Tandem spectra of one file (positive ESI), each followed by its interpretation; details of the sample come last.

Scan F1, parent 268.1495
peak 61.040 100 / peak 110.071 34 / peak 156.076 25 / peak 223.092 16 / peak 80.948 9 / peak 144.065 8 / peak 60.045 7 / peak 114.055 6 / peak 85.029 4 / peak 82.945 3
Neutral losses: C2H7N to 223.092. Small ions: 110.071 C5H8N3+. Formula: undetermined. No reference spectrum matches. Retention time: 18 s.

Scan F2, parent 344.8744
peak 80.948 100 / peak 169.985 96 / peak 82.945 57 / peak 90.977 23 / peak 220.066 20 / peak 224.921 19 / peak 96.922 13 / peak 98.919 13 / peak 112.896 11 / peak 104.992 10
Likely inorganic or metal-containing ion. A better scan would help confirm this. Retention time: 14 s.

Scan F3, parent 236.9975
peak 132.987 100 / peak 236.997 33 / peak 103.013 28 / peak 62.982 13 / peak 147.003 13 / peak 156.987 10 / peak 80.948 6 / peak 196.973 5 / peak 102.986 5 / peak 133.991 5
Likely inorganic or metal-containing ion. A better scan would help confirm this. Retention time: 19 s.

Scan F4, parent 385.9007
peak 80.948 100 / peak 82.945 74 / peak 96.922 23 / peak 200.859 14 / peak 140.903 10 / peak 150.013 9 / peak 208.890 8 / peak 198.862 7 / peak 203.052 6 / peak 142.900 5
Likely inorganic or metal-containing ion. Retention time: 14 s.

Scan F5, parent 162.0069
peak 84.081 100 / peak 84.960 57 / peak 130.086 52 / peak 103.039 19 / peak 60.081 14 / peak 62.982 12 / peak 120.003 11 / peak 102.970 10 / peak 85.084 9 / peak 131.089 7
Likely inorganic or metal-containing ion. A better scan would help confirm this. Retention time: 13 s.

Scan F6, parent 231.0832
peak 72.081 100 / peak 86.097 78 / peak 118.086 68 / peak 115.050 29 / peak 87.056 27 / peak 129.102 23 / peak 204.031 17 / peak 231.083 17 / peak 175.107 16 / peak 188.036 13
Small ions: 115.050 C4H7N2O2+. Formula: undetermined. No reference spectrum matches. Retention time: 21 s.

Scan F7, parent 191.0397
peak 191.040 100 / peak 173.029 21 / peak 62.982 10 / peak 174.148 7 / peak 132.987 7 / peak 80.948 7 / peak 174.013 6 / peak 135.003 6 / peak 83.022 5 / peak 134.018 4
Neutral losses: NH3 to 174.013, H2O to 173.029. Formula: undetermined. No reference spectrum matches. Retention time: 17 s.

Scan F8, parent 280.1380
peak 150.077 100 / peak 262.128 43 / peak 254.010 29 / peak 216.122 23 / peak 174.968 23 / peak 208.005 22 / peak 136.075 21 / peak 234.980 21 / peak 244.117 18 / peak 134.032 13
The ion is C11H22NO7+. Another ion of the same compound would help confirm this. Retention time: 20 s.

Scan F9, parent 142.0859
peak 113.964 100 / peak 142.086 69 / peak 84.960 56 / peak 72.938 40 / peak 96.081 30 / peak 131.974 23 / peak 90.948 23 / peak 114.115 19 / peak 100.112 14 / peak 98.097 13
Ion C7H12NO2+, likely [M+H]+ of C7H11NO2; structure open. Some main peaks are unassigned, so the spectrum may be mixed. Retention time: 20 s.

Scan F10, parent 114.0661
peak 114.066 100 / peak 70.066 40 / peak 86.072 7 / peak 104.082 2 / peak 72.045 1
The ion is C4H8N3O+. Retention time: 15 s.

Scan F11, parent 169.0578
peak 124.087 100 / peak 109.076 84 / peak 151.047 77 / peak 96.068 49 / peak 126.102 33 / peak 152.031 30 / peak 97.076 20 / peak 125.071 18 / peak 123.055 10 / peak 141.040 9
The ion is C5H10N2NaO3+. Retention time: 17 s.

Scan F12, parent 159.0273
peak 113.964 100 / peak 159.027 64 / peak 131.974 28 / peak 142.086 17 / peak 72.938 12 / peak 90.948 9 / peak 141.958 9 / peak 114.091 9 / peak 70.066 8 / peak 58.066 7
Likely inorganic or metal-containing ion. A better scan would help confirm this. Retention time: 20 s.

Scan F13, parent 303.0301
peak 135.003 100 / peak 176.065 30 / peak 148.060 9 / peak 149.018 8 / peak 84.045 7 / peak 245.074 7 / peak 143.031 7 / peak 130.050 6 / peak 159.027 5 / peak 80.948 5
Formula: undetermined. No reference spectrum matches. Retention time: 20 s.

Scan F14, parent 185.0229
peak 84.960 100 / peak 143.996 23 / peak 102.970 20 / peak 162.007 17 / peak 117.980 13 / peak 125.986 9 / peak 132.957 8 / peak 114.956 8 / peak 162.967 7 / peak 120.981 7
Likely calcium adduct ion: CaC5H9N2O3+. Retention time: 13 s.

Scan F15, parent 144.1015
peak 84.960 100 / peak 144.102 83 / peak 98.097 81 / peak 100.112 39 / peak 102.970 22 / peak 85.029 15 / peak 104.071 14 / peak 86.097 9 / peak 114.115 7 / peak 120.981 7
The ion is C7H14NO2+. Class: Carboxylic acids and derivatives. Retention time: 18 s.
Peak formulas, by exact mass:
- 85.029 C4H5O2+
- 86.097 C5H12N+
- 98.097 C6H12N+
- 100.112 C6H14N+
- 104.071 C4H10NO2+
- 144.102 precursor

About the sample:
Source: Homo sapiens
Acquired on: Q Exactive
Study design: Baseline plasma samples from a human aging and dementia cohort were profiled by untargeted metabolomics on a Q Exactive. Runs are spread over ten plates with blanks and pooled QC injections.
This injection: material: blood plasma
Project: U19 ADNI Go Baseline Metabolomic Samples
Tags: plasma
